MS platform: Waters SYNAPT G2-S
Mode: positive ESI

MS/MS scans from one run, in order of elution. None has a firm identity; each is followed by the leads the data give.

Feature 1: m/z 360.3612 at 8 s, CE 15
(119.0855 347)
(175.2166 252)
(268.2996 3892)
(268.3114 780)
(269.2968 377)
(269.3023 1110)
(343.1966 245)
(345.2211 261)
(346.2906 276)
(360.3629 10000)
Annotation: Tentatively Cetalkonium, CCCCCCCCCCCCCCCC[N+](C)(C)Cc1ccccc1 or a related isomer (C25H46N, [M]+). Class: Benzene and substituted derivatives. Confidence 0.56.
Annotated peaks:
360.3629 C25H46N+ (precursor)
268.2996 C18H38N+
119.0855 C9H11+
Possible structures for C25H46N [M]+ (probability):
Cetalkonium, CCCCCCCCCCCCCCCC[N+](C)(C)Cc1ccccc1 (0.56)
benzyl-diethyl-tetradecylazanium, CCCCCCCCCCCCCC[N+](CC)(CC)Cc1ccccc1 (0.04)
not listed (0.40)

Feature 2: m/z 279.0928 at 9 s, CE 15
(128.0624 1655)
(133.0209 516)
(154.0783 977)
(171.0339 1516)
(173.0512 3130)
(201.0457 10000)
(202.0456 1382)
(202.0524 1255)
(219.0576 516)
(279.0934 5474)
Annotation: Best ion formula, uncertain: C18H16OP+. This scan alone may not settle the call.

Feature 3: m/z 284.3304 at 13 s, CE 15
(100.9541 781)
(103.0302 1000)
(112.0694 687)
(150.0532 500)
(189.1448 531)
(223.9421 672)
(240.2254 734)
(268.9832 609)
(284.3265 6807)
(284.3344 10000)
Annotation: Best ion formula, uncertain: C19H42N+.

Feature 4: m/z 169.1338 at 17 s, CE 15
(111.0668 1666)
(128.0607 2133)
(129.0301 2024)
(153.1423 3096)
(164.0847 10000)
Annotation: Best ion formula, uncertain: C9H17N2O+. This scan alone may not settle the call. Much of the strong signal is not assigned to this ion.

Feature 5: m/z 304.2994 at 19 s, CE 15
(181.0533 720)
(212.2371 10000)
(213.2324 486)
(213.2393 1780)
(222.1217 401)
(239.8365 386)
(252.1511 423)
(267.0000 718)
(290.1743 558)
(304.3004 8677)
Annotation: Ranked ion formulas (unconfirmed): C21H38N+ (20% of fragment height). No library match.

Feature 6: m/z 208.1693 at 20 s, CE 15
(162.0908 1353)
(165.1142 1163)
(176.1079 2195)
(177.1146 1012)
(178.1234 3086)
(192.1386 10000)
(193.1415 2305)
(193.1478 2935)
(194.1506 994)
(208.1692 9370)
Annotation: Best ion formula, uncertain: C13H22NO+. Another ion of the same compound would help confirm this. Confidence 0.57.
Annotated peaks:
208.1692 C13H22NO+ (precursor)
192.1386 C12H18NO+
178.1234 C11H16NO+

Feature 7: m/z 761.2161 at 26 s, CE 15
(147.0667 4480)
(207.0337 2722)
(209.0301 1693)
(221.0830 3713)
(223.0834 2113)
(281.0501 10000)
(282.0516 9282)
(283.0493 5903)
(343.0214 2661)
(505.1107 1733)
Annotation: Likely siloxane background ion. This scan alone may not settle the call. Confidence 0.93. The spectrum may be mixed.

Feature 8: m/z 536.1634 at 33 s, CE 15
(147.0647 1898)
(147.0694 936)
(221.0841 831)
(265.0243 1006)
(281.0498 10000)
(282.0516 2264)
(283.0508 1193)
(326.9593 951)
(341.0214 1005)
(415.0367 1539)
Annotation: Likely siloxane background ion. Confidence 0.95.

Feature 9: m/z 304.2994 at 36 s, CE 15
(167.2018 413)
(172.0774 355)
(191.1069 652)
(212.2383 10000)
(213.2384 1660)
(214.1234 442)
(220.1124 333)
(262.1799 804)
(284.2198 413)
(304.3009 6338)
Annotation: Precursor loses C3H9NO2 to 213.2384. Ranked ion formulas (unconfirmed): C21H38N+ (21% of fragment height). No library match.

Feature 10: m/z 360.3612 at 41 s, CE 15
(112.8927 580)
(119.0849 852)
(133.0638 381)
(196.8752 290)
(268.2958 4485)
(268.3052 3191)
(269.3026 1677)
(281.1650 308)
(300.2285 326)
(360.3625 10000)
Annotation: Best ion formula, uncertain: C25H46N+.

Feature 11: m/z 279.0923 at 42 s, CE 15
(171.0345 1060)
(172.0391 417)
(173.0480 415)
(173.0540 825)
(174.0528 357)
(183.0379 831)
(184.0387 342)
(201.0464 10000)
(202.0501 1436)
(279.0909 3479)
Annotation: Tentatively Triphenylphosphine oxide, O=P(c1ccccc1)(c1ccccc1)c1ccccc1 (C18H15OP, [M+H]+). Class: Benzene and substituted derivatives. This scan alone may not settle the call. Confidence 0.69.
Annotated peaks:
279.0909 C18H16OP+ (precursor)
201.0464 C12H10OP+
Possible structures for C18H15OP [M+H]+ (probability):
Triphenylphosphine oxide, O=P(c1ccccc1)(c1ccccc1)c1ccccc1 (0.69)
not listed (0.31)

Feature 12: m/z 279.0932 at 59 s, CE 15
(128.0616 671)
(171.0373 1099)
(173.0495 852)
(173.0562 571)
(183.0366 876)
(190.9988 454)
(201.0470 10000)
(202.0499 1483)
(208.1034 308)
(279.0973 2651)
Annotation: Likely Triphenylphosphine oxide, O=P(c1ccccc1)(c1ccccc1)c1ccccc1 (C18H15OP, [M+H]+). Class: Benzene and substituted derivatives. Confidence 0.71.
Annotated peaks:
279.0973 C18H16OP+ (precursor)
201.0470 C12H10OP+ from *P(=O)(c1ccccc1)c1ccccc1
Possible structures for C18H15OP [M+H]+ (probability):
Triphenylphosphine oxide, O=P(c1ccccc1)(c1ccccc1)c1ccccc1 (0.71)
not listed (0.29)

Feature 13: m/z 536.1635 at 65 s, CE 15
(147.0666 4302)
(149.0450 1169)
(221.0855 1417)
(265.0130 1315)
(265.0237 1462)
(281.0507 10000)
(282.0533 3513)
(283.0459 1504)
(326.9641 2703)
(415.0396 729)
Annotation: Likely siloxane background ion. Confidence 0.95.

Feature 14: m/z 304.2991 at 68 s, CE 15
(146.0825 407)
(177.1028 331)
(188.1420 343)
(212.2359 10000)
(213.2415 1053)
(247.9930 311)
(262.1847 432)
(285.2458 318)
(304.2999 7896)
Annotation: Composition C21H38N+; not identified further.

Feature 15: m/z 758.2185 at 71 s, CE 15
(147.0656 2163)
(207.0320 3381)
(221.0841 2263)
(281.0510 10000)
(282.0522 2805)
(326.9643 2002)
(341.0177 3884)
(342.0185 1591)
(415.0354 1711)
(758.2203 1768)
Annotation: Likely siloxane background ion. Confidence 0.95.

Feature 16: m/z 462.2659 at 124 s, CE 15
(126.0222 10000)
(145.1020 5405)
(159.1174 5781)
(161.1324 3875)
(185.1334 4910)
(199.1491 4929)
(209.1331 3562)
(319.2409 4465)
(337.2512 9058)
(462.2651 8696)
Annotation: Small ions: 161.1324 C12H17+, 159.1174 C12H15+, 145.1020 C11H13+. No confident formula. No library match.

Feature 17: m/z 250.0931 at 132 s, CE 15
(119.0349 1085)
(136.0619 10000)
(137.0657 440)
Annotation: Composition C10H12N5O3+; not identified further. This scan alone may not settle the call. Confidence 0.96.
Annotated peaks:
136.0619 C5H6N5+
119.0349 C5H3N4+
Possible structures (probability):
Adenosine, Nc1ncnc2c1ncn2C1OC(CO)C(O)C1O as [M+H-H2O]+ (0.30)
Nc1ncnc2c1ncn2C1OC(CO)=CC1O as [M+H]+ (0.06)
5-(6-aminopurin-9-yl)-3-hydroxyoxolane-2-carbaldehyde, Nc1ncnc2c1ncn2C1CC(O)C(C=O)O1 as [M+H]+ (0.04)
not listed (0.60)

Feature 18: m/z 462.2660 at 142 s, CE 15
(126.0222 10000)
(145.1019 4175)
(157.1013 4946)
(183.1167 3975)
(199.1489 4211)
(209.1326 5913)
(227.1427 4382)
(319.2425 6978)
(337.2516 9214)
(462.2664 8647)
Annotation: Best ion formula, uncertain: C26H40NO4S+. Confidence 0.64.
Annotated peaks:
462.2664 C26H40NO4S+ (precursor)
319.2425 C24H31+
227.1427 C16H19O+
209.1326 C16H17+
199.1489 C15H19+
183.1167 C14H15+
157.1013 C12H13+
145.1019 C11H13+
126.0222 C2H8NO3S+

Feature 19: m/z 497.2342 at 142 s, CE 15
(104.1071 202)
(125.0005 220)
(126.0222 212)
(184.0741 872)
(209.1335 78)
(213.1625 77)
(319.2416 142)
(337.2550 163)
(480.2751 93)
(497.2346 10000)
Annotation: Small ions: 104.1071 C5H14NO+. Possible markers: 104.1071 (choline). No confident formula. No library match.

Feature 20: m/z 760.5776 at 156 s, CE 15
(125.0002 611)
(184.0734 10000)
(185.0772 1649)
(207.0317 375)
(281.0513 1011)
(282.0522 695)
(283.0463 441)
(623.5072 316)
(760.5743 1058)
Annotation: Tentatively the lipid PC 34:2 (C42H80NO8P, [M+H]+). What was isolated is the M+2 isotope of that ion. Confidence 0.66. The spectrum may be mixed.

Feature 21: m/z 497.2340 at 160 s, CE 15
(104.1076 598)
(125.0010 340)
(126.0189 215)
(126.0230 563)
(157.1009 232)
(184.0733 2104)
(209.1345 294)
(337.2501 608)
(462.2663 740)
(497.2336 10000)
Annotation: Small ions: 157.1009 C12H13+, 126.0189 C5H4NO3+, 104.1076 C5H14NO+. Possible markers: 104.1076 (choline). No confident formula. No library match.

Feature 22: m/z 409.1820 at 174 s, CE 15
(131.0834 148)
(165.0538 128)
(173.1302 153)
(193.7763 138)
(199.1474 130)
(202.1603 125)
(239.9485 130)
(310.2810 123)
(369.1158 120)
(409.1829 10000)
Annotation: Best ion formula, uncertain: C19H30NaO8+.

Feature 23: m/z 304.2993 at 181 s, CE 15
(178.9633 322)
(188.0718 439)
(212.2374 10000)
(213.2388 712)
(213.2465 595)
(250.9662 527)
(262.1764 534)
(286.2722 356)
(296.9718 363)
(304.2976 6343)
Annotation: Ranked ion formulas (unconfirmed): C21H38N+ (31% of fragment height). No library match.

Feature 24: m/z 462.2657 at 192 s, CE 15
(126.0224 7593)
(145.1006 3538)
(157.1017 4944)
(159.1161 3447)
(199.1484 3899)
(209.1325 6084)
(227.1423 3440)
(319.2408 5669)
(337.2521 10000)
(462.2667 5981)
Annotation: Best ion formula, uncertain: C26H40NO4S+. This scan alone may not settle the call. Confidence 0.81.
Annotated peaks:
462.2667 C26H40NO4S+ (precursor)
337.2521 C24H33O+
209.1325 C16H17+
199.1484 C15H19+
157.1017 C12H13+
145.1006 C11H13+
126.0224 C2H8NO3S+

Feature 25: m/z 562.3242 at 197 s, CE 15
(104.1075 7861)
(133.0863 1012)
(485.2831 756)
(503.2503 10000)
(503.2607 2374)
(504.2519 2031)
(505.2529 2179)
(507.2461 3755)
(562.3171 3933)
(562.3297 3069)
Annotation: Best ion formula, uncertain: C26H54KNO7P+. This scan alone may not settle the call.

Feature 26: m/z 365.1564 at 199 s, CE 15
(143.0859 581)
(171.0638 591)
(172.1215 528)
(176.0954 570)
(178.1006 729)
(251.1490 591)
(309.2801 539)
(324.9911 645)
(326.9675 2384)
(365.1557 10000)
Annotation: Small ions: 143.0859 C11H11+. No confident formula. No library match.

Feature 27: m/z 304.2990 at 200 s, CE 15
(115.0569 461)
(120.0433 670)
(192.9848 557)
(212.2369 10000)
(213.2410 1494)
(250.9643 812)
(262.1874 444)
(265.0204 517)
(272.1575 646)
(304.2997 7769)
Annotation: Tentatively Benzododecinium, CCCCCCCCCCCC[N+](C)(C)Cc1ccccc1 or a related isomer (C21H38N, [M]+). Class: Benzene and substituted derivatives. Confidence 0.56.
Annotated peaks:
304.2997 C21H38N+ (precursor)
212.2369 C14H30N+
Possible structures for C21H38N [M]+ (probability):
Benzododecinium, CCCCCCCCCCCC[N+](C)(C)Cc1ccccc1 (0.56)
not listed (0.44)

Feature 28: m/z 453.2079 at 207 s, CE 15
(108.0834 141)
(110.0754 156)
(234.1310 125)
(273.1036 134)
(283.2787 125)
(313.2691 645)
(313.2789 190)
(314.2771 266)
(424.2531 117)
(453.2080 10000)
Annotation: No confident formula. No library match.

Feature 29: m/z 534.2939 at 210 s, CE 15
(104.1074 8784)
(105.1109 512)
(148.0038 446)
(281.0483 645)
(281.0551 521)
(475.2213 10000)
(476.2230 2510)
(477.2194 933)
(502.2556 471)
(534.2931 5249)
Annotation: Small ions: 104.1074 C5H14NO+. Possible markers: 104.1074 (choline). No confident formula. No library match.

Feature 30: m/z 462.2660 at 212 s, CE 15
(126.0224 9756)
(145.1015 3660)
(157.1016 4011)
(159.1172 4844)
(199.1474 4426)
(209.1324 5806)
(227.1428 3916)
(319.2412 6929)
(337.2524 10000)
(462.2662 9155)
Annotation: Best ion formula, uncertain: C26H40NO4S+. Confidence 0.64.
Annotated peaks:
462.2662 C26H40NO4S+ (precursor)
337.2524 C24H33O+
227.1428 C16H19O+
209.1324 C16H17+
159.1172 C12H15+
157.1016 C12H13+
145.1015 C11H13+
126.0224 C2H8NO3S+
